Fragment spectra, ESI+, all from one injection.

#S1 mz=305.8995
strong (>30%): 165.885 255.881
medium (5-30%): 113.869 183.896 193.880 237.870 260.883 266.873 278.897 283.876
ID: Likely inorganic or metal-containing ion. (p = 0.80). RT 853 s.

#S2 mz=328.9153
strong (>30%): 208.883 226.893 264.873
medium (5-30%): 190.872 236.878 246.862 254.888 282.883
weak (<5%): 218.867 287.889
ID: Likely inorganic or metal-containing ion. (p = 0.80). RT 854 s.

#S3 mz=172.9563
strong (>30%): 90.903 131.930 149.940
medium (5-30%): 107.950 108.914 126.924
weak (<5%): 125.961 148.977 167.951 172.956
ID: Likely inorganic or metal-containing ion. (p = 0.80). RT 854 s.

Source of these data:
Instrument: Orbitrap Fusion Lumos
This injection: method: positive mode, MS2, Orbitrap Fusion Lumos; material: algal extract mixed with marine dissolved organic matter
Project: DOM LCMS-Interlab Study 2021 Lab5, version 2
